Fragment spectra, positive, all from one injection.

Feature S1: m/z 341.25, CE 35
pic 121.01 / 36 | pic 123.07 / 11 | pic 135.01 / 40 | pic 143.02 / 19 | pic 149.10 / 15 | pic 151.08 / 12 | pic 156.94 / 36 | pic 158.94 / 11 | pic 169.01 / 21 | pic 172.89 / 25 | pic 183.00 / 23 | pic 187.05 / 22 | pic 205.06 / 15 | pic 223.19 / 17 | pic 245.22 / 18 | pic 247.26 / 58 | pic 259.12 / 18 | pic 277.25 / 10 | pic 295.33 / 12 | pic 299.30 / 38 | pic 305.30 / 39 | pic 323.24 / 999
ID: Tentative composition C23H33O2+. This spectrum alone may not be enough to confirm it. Elutes at 87.7 min.

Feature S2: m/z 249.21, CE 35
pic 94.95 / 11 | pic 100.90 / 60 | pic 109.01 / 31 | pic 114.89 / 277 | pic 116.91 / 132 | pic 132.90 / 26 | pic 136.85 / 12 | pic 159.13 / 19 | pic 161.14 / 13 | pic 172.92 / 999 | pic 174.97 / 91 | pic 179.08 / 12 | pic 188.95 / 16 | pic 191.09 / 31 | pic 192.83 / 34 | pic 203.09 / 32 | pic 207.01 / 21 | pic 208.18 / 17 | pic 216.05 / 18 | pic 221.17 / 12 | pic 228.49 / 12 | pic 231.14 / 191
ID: Tentative composition C13H29O4+. This spectrum alone may not be enough to confirm it. Elutes at 87.5 min.

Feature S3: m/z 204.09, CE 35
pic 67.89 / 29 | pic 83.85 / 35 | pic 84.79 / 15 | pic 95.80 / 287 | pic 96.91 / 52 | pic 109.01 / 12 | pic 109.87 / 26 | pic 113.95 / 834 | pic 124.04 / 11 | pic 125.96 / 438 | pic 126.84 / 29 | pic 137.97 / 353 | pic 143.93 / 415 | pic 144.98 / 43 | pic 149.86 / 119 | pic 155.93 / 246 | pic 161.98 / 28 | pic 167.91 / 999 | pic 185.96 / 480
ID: Tentative composition C8H14NO5+. This spectrum alone may not be enough to confirm it. Elutes at 87.8 min.

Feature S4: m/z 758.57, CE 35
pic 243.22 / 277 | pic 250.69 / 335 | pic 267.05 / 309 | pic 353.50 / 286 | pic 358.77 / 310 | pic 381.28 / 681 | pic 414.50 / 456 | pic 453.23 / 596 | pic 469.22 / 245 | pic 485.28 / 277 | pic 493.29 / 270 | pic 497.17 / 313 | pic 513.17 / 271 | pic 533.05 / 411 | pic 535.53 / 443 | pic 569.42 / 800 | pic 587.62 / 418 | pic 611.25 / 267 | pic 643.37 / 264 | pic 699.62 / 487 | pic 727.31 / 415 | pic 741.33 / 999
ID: Tentative composition C42H81NO8P+. This spectrum alone may not be enough to confirm it. Elutes at 87.6 min.

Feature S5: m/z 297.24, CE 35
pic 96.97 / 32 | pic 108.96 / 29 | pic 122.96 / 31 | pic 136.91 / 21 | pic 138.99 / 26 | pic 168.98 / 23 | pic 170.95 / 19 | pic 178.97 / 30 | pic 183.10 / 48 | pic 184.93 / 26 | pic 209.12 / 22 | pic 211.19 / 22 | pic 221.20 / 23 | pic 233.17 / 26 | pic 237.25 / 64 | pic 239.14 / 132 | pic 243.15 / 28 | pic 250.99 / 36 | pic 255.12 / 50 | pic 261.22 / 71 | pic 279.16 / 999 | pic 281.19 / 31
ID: Tentative composition C18H33O3+. This spectrum alone may not be enough to confirm it. Elutes at 87.6 min.

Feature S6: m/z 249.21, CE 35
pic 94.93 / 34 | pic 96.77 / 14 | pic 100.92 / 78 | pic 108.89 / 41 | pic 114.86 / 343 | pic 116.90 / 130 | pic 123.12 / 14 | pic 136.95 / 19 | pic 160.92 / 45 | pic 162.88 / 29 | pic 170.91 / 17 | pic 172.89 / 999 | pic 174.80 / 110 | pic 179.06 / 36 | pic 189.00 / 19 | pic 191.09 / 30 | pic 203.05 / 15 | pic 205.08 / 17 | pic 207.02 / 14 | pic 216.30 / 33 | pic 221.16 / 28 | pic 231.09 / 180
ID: Tentative composition C13H29O4+. This spectrum alone may not be enough to confirm it. Elutes at 87.6 min.

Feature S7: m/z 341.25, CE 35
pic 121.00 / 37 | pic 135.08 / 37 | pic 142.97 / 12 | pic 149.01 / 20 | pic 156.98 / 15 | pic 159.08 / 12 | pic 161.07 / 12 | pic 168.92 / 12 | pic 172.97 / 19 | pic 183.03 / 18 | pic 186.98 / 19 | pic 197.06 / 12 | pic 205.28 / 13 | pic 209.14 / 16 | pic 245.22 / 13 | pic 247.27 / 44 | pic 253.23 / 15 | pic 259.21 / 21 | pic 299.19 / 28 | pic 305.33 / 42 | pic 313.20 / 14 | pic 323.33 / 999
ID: Tentative composition C23H33O2+. This spectrum alone may not be enough to confirm it. Elutes at 87.7 min.

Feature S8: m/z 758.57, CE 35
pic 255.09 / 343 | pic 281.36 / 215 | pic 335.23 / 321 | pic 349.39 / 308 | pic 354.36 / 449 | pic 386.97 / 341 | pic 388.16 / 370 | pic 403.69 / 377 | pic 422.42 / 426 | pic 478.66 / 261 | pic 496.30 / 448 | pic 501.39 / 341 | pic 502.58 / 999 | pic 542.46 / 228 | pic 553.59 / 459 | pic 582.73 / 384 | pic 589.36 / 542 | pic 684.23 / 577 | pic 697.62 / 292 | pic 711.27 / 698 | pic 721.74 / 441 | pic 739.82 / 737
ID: Tentative composition C42H81NO8P+. This spectrum alone may not be enough to confirm it. Elutes at 87.8 min.

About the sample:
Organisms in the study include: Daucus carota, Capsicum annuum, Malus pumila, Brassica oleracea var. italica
Mass spectrometer: LTQ-FT (Thermo Fisher Scientific)
This injection: tissue: flesh of fruit; isolate: KDRI2022_SE62_KP007; organism: Vitis sp.
Dataset: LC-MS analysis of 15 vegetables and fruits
